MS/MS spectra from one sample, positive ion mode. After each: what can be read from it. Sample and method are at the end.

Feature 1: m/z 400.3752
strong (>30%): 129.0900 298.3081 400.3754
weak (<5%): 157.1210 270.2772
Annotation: Best ion formula, uncertain: C24H50NO3+. Confidence 0.71. RT 29.0 min.
Annotated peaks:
400.3754 C24H50NO3+ precursor
298.3081 C19H40NO+
129.0900 C7H13O2+

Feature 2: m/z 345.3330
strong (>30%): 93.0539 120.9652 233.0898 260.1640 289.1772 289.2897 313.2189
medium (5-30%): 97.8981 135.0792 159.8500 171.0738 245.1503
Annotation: Best ion formula, uncertain: C21H45O3+. A better scan would help confirm this. RT 28.8 min.

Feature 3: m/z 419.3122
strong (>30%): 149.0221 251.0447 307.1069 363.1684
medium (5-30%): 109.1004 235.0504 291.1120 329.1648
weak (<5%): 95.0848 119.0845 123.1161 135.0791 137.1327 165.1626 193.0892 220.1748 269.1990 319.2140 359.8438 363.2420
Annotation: Ion C26H43O4+, likely [M+H]+ of C26H42O4; structure open. Some main peaks are unassigned, so the spectrum may be mixed. RT 28.4 min.

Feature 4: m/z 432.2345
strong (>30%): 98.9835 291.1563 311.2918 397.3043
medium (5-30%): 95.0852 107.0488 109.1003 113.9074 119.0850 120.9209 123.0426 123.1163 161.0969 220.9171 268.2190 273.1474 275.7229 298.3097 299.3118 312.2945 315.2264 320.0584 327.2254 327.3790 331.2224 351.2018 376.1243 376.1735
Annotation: Low-mass fragments fit 123.1163 C9H15+, 119.0850 C9H11+, 109.1003 C8H13+, 107.0488 C7H7O+, 95.0852 C7H11+. Formula: undetermined. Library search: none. RT 28.7 min.

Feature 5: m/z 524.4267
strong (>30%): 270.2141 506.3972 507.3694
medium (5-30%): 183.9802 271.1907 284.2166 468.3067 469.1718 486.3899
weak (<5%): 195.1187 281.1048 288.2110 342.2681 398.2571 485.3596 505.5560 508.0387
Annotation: Best ion formula, uncertain: C31H58NO5+. A better scan would help confirm this. RT 28.2 min.

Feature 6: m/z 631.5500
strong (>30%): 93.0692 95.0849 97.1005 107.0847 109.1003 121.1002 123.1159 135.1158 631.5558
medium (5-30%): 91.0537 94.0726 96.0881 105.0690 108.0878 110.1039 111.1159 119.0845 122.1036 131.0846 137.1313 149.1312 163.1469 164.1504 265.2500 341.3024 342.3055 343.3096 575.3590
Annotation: Tentative formulas, best first: C43H71N2O+ (78% of fragment height). If right, neutral C43H70N2O, [M+H]+. If C43H71N2O+: assigned ions: 265.2500 C18H33O+, 163.1469 C12H19+, 149.1312 C11H17+, 137.1313 C10H17+, 135.1158 C10H15+, 131.0846 C10H11+, 123.1159 C9H15+, 121.1002 C9H13+, 119.0845 C9H11+, 111.1159 C8H15+, 109.1003 C8H13+, 107.0847 C8H11+, 105.0690 C8H9+, 97.1005 C7H13+, 95.0849 C7H11+, 93.0692 C7H9+, 91.0537 C7H7+. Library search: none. RT 28.2 min.

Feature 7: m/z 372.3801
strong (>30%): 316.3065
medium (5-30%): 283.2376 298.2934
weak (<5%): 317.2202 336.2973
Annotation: The ion is C23H50NO2+. A better scan would help confirm this. Some main peaks are unassigned, so the spectrum may be mixed. RT 27.6 min.

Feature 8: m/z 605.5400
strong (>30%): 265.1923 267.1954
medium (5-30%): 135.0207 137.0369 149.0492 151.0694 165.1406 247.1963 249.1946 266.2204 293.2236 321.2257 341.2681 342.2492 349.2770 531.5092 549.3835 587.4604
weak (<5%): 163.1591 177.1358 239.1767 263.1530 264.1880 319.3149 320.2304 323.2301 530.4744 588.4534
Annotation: Tentative formulas, best first: C34H73N2O6+ (46% of fragment height). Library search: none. RT 28.0 min.

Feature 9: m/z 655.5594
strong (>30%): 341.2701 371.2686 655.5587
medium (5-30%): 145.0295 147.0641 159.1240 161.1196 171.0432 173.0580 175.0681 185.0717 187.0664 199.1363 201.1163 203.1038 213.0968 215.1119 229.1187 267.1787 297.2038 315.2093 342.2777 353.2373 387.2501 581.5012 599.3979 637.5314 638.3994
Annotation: The ion is C43H75O4+. A better scan would help confirm this. RT 27.9 min.

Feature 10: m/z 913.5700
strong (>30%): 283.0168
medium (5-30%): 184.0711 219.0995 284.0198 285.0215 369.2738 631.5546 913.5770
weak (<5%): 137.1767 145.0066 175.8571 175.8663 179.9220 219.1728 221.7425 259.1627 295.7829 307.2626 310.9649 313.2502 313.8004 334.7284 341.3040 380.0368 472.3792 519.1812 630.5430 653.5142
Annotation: Ion C47H87NaO13P+, likely [M+Na]+ of C47H87O13P; structure open. Confidence 0.80. RT 27.5 min.
Annotated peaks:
913.5770 C47H87NaO13P+ precursor
341.3040 C21H41O3+
313.2502 C22H33O+
283.0168 C6H13NaO9P+
219.1728 C15H23O+
219.0995 C13H15O3+

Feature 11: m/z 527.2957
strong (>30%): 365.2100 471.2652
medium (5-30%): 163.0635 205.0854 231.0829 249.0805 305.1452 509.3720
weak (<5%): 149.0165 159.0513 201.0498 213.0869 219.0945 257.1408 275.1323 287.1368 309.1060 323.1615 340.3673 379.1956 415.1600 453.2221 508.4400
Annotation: Best ion formula, uncertain: C31H43O7+. A better scan would help confirm this. Some main peaks are unassigned, so the spectrum may be mixed. RT 27.6 min.

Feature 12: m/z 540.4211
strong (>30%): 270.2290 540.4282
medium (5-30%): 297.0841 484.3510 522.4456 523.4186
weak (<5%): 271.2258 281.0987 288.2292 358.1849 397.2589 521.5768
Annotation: Best ion formula, uncertain: C31H58NO6+. A better scan would help confirm this. Some main peaks are unassigned, so the spectrum may be mixed. RT 29.1 min.

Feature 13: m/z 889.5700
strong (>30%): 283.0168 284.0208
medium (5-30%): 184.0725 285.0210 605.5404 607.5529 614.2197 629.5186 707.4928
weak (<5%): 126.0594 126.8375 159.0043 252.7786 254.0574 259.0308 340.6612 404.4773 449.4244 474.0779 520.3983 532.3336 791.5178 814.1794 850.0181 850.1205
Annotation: Best ion formula, uncertain: C47H86O13P+. A better scan would help confirm this. RT 28.4 min.

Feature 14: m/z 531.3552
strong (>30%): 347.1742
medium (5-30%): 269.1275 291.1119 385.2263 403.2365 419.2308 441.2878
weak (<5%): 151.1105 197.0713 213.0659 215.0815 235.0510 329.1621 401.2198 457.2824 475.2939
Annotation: Ion C32H52O4P+, likely [M+H]+ of C32H51O4P; structure open. Confidence 0.74. RT 28.5 min.
Candidates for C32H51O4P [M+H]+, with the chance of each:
CC(C)(C)c1ccc(OP(OCCCCO)Oc2ccc(C(C)(C)C)cc2C(C)(C)C)c(C(C)(C)C)c1 (in silico) 0.15
other 0.85
Annotated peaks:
475.2939 C28H44O4P+
419.2308 C24H36O4P+
403.2365 C24H36O3P+
347.1742 C20H28O3P+
291.1119 C16H20O3P+
269.1275 C14H22O3P+
215.0815 C10H16O3P+

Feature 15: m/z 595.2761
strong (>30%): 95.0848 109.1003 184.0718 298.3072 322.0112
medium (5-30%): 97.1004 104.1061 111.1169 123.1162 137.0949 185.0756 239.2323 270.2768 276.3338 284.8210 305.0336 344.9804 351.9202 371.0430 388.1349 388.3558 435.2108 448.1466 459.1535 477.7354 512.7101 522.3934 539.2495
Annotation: Low-mass fragments fit 123.1162 C9H15+, 109.1003 C8H13+, 104.1061 C5H14NO+, 97.1004 C7H13+, 95.0848 C7H11+. Formula: undetermined. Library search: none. RT 27.6 min.

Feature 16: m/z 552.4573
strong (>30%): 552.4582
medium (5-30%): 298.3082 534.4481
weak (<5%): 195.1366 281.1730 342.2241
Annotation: Best ion formula, uncertain: C33H62NO5+. A better scan would help confirm this. Confidence 0.76. RT 29.0 min.
Annotated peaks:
552.4582 C33H62NO5+ precursor
534.4481 C33H60NO4+
342.2241 C18H32NO5+
298.3082 C19H40NO+
281.1730 C16H25O4+
195.1366 C12H19O2+

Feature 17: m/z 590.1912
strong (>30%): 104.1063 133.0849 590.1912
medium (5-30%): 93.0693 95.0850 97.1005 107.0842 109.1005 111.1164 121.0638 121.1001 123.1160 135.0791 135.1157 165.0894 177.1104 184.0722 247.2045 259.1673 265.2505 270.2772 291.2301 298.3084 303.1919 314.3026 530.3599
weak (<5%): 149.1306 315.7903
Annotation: Low-mass fragments fit 135.1157 C10H15+, 133.0849 C6H13O3+, 123.1160 C9H15+, 121.1001 C9H13+, 111.1164 C8H15+, 109.1005 C8H13+, 107.0842 C8H11+, 104.1063 C5H14NO+, 97.1005 C7H13+, 95.0850 C7H11+, 93.0693 C7H9+. Formula: undetermined. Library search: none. RT 28.7 min.

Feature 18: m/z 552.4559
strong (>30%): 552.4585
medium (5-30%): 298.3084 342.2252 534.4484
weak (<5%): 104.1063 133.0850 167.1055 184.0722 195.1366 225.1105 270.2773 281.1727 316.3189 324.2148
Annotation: Best ion formula, uncertain: C33H62NO5+. A better scan would help confirm this. Confidence 0.65. RT 28.0 min.
Annotated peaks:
552.4585 C33H62NO5+ precursor
534.4484 C33H60NO4+
342.2252 C18H32NO5+
324.2148 C18H30NO4+
316.3189 C19H42NO2+
298.3084 C19H40NO+
281.1727 C16H25O4+
270.2773 C17H36NO+
195.1366 C12H19O2+

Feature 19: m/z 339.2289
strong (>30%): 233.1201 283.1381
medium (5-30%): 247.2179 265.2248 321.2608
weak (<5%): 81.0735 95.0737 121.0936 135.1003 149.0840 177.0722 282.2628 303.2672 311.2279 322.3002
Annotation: The ion is C23H31O2+. A better scan would help confirm this. Some main peaks are unassigned, so the spectrum may be mixed. RT 28.4 min.

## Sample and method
Organism: Homo sapiens
Acquired on: LTQ Orbitrap Velos
Preparation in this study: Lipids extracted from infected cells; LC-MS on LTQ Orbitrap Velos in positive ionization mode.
Sample: method: lipidomics, positive ionization, LTQ Orbitrap Velos; time: 12 h post-infection; material: cells; dose: MOI 5; strain: 2B4; treatment: icSARS-CoV delta ORF6 mutant infection
Title: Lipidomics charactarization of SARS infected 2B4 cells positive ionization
Tags: proteomics
